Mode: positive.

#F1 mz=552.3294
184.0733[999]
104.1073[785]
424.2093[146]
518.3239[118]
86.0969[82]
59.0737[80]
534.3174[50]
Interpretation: A weak lead: LPC 18:2;O2, C26H50NO9P, [M+H]+. RT 426 s.
Peaks:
424.2093 = C18H35NO8P+
184.0733 = C5H15NO4P+
104.1073 = C5H14NO+
86.0969 = C5H12N+

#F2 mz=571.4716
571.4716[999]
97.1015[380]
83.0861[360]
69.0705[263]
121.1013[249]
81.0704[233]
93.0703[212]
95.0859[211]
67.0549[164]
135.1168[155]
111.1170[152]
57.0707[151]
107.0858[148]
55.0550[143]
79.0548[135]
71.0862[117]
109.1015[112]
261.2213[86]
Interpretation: Best ion formula, uncertain: C37H63O4+. RT 468 s.
Peaks:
571.4716 = C37H63O4+ (precursor)
261.2213 = C18H29O+
135.1168 = C10H15+
121.1013 = C9H13+
111.1170 = C8H15+
109.1015 = C8H13+
107.0858 = C8H11+
97.1015 = C7H13+
95.0859 = C7H11+
93.0703 = C7H9+
83.0861 = C6H11+
81.0704 = C6H9+
79.0548 = C6H7+
71.0862 = C5H11+
69.0705 = C5H9+
67.0549 = C5H7+
57.0707 = C4H9+
55.0550 = C4H7+

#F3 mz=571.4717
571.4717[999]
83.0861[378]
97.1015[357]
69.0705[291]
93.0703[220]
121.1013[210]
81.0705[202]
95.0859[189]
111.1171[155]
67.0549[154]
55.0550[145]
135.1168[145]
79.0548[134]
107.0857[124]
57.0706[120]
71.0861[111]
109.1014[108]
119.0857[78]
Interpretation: Best ion formula, uncertain: C37H63O4+. RT 428 s.
Peaks:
571.4717 = C37H63O4+ (precursor)
135.1168 = C10H15+
121.1013 = C9H13+
119.0857 = C9H11+
111.1171 = C8H15+
109.1014 = C8H13+
107.0857 = C8H11+
97.1015 = C7H13+
95.0859 = C7H11+
93.0703 = C7H9+
83.0861 = C6H11+
81.0705 = C6H9+
79.0548 = C6H7+
71.0861 = C5H11+
69.0705 = C5H9+
67.0549 = C5H7+
57.0706 = C4H9+
55.0550 = C4H7+

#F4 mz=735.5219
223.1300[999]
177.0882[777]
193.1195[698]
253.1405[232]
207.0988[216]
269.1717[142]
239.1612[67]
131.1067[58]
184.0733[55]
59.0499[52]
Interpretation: Fragments with one fitting formula: 131.1067 C7H15O2+. Formula candidates: C37H76NaO12+ (95% of fragment height). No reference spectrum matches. RT 478 s.

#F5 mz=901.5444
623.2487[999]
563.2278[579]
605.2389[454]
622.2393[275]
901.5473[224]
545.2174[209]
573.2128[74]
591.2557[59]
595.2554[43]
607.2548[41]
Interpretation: Best ion formula, uncertain: C55H73N4O7+. RT 485 s.
Peaks:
901.5473 = C55H73N4O7+ (precursor)
623.2487 = C35H35N4O7+
607.2548 = C35H35N4O6+
605.2389 = C35H33N4O6+
595.2554 = C34H35N4O6+
573.2128 = C34H29N4O5+
563.2278 = C33H31N4O5+
545.2174 = C33H29N4O4+
Structure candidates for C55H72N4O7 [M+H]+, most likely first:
50% C=CC1=C(C)C2=NC1=CC1=NC(=C(CC)C1=CO)C=c1[nH]c3c(c1C)C(=O)C(O)(C(=O)OC)C=3C1=NC(=C2)C(C)C1CCC(=O)OCC=C(C)CCCC(C)CCCC(C)CCCC(C)C
50% something else

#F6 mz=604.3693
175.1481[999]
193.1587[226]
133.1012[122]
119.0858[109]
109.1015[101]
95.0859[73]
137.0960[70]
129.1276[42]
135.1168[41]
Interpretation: Likely formula C30H50O11 ([M+NH4]+, ion C30H54NO11+). Likely class: Prenol lipids. RT 413 s.
Peaks:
193.1587 = C13H21O+
175.1481 = C13H19+
137.0960 = C9H13O+
135.1168 = C10H15+
133.1012 = C10H13+
129.1276 = C8H17O+
119.0858 = C9H11+
109.1015 = C8H13+
95.0859 = C7H11+

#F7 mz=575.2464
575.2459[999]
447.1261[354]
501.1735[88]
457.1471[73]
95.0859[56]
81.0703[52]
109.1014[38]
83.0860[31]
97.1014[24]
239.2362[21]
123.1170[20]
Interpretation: Likely formula C28H40O11 ([M+Na]+, ion C28H40NaO11+). RT 409 s.
Peaks:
575.2459 = C28H40NaO11+ (precursor)
501.1735 = C24H30NaO10+ (loss of C4H10O)
457.1471 = C22H26NaO9+
447.1261 = C20H24NaO10+
123.1170 = C9H15+
109.1014 = C8H13+
97.1014 = C7H13+
95.0859 = C7H11+
83.0860 = C6H11+
81.0703 = C6H9+

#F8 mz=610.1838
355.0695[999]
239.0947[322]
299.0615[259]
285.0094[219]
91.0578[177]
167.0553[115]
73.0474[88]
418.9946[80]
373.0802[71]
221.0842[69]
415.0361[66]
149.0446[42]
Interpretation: Likely siloxane background ion. RT 484 s.

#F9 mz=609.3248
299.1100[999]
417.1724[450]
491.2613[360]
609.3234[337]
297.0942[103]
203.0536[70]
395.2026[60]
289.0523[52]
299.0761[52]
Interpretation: Best ion formula, uncertain: C30H50NaO11+. This ion alone may not settle the call. RT 414 s.
Peaks:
609.3234 = C30H50NaO11+ (precursor)
491.2613 = C25H40NaO8+
417.1724 = C17H30NaO10+
299.1100 = C12H20NaO7+
299.0761 = C13H15O8+
297.0942 = C12H18NaO7+
289.0523 = C9H14NaO9+
203.0536 = C6H12NaO6+

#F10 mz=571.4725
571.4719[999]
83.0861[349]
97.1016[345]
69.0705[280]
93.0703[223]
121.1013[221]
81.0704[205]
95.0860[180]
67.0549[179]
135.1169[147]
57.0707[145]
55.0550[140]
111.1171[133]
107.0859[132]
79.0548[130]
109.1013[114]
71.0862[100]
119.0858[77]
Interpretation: Best ion formula, uncertain: C37H63O4+. RT 510 s.
Peaks:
571.4719 = C37H63O4+ (precursor)
135.1169 = C10H15+
121.1013 = C9H13+
119.0858 = C9H11+
111.1171 = C8H15+
109.1013 = C8H13+
107.0859 = C8H11+
97.1016 = C7H13+
95.0860 = C7H11+
93.0703 = C7H9+
83.0861 = C6H11+
81.0704 = C6H9+
79.0548 = C6H7+
71.0862 = C5H11+
69.0705 = C5H9+
67.0549 = C5H7+
57.0707 = C4H9+
55.0550 = C4H7+

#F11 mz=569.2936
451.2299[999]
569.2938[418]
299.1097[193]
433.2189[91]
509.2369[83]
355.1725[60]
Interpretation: Best ion formula, uncertain: C29H45O11+. This scan alone may not settle the call. RT 398 s.

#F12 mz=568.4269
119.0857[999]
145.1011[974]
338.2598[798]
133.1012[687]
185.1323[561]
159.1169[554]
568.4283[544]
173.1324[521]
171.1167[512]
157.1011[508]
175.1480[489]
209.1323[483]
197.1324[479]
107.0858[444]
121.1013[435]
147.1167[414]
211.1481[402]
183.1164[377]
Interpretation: Fragments with one fitting formula: 173.1324 C13H17+, 171.1167 C13H15+, 159.1169 C12H15+, 157.1011 C12H13+, 147.1167 C11H15+, 145.1011 C11H13+, 133.1012 C10H13+, 121.1013 C9H13+, 119.0857 C9H11+, 107.0858 C8H11+. Formula candidates: C38H54N3O+ (100% of fragment height). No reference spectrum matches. RT 504 s.

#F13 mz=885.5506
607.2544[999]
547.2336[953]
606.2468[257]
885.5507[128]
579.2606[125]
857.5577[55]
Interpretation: [M+H]+ of C55H72N4O6; a weak lead is Pheophytin-b, C=Cc1c(C)c2cc3nc(c4c5[nH]c(cc6nc(cc1[nH]2)C(C=O)=C6CC)c(C)c5C(=O)C4C(=O)OC)C(CCC(=O)OCC=C(C)CCCC(C)CCCC(C)CCCC(C)C)C3C or something close to it. Likely class: Tetrapyrroles and derivatives. RT 486 s.
Peaks:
885.5507 = C55H73N4O6+ (precursor)
857.5577 = C54H73N4O5+ (loss of CO)
607.2544 = C35H35N4O6+
606.2468 = C35H34N4O6+•
579.2606 = C34H35N4O5+
547.2336 = C33H31N4O4+
Structure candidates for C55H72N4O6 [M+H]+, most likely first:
67% Pheophytin-b, C=Cc1c(C)c2cc3nc(c4c5[nH]c(cc6nc(cc1[nH]2)C(C=O)=C6CC)c(C)c5C(=O)C4C(=O)OC)C(CCC(=O)OCC=C(C)CCCC(C)CCCC(C)CCCC(C)C)C3C
33% something else

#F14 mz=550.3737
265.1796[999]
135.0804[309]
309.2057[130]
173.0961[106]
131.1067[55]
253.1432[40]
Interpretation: [M+NH4]+ of C31H48O7; best candidate, uncertain: CCCCOCCOCC(O)COc1ccc(C(C)(C)c2ccc(OCC(O)COCCCC)cc2)cc1. Likely class: Benzene and substituted derivatives. RT 502 s.
Peaks:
309.2057 = C18H29O4+
265.1796 = C16H25O3+
253.1432 = C14H21O4+
173.0961 = C12H13O+
135.0804 = C9H11O+
131.1067 = C7H15O2+
Structure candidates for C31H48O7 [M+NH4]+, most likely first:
65% CCCCOCCOCC(O)COc1ccc(C(C)(C)c2ccc(OCC(O)COCCCC)cc2)cc1
3% CC(C)COCCOCC(O)COc1ccc(C(C)(C)c2ccc(OCC(O)COCC(C)C)cc2)cc1 (in silico)
32% something else

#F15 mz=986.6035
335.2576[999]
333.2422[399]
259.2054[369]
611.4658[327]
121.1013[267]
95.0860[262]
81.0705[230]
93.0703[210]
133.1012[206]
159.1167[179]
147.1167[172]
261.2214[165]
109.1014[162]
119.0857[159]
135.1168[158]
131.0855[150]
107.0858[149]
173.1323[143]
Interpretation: Fragments with one fitting formula: 173.1323 C13H17+, 159.1167 C12H15+, 147.1167 C11H15+, 135.1168 C10H15+, 133.1012 C10H13+, 131.0855 C10H11+, 121.1013 C9H13+, 119.0857 C9H11+, 109.1014 C8H13+, 107.0858 C8H11+, 95.0860 C7H11+, 93.0703 C7H9+, 81.0705 C6H9+. Formula: undetermined. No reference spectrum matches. RT 491 s.

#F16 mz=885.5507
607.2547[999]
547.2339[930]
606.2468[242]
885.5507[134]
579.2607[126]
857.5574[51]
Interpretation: [M+H]+ of C55H72N4O6; a weak lead is Pheophytin-b, C=Cc1c(C)c2cc3nc(c4c5[nH]c(cc6nc(cc1[nH]2)C(C=O)=C6CC)c(C)c5C(=O)C4C(=O)OC)C(CCC(=O)OCC=C(C)CCCC(C)CCCC(C)CCCC(C)C)C3C or something close to it. Likely class: Tetrapyrroles and derivatives. RT 461 s.
Peaks:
885.5507 = C55H73N4O6+ (precursor)
857.5574 = C54H73N4O5+ (loss of CO)
607.2547 = C35H35N4O6+
606.2468 = C35H34N4O6+•
579.2607 = C34H35N4O5+
547.2339 = C33H31N4O4+
Structure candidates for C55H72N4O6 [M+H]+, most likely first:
67% Pheophytin-b, C=Cc1c(C)c2cc3nc(c4c5[nH]c(cc6nc(cc1[nH]2)C(C=O)=C6CC)c(C)c5C(=O)C4C(=O)OC)C(CCC(=O)OCC=C(C)CCCC(C)CCCC(C)CCCC(C)C)C3C
33% something else

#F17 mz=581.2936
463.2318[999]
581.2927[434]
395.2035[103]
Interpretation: Likely formula C28H46O11 ([M+Na]+, ion C28H46NaO11+). This scan alone may not settle the call. RT 396 s.
Peaks:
581.2927 = C28H46NaO11+ (precursor)
395.2035 = C19H32NaO7+

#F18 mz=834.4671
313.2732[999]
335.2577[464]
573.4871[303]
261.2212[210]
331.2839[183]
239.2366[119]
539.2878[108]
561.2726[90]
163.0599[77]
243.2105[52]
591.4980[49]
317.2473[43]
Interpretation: Best ion formula, uncertain: C37H72NO19+. This scan alone may not settle the call. RT 453 s.
Peaks:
335.2577 = C21H35O3+
331.2839 = C19H39O4+
317.2473 = C21H33O2+
313.2732 = C19H37O3+
261.2212 = C18H29O+
243.2105 = C18H27+
239.2366 = C16H31O+
163.0599 = C6H11O5+

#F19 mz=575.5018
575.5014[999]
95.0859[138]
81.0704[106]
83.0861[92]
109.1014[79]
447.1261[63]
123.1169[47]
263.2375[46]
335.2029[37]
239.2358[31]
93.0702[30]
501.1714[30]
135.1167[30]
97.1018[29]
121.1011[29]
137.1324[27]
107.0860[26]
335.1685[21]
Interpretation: Best ion formula, uncertain: C37H67O4+. This spectrum alone may not be enough to confirm it. RT 410 s.
Peaks:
575.5014 = C37H67O4+ (precursor)
263.2375 = C18H31O+
137.1324 = C10H17+
135.1167 = C10H15+
123.1169 = C9H15+
121.1011 = C9H13+
109.1014 = C8H13+
107.0860 = C8H11+
97.1018 = C7H13+
95.0859 = C7H11+
93.0702 = C7H9+
83.0861 = C6H11+
81.0704 = C6H9+

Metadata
Sample origin: Levisticum officinale
Acquired on: Orbitrap Fusion
Setting: botanical garden, adult live plants
Material: leaf
Dataset: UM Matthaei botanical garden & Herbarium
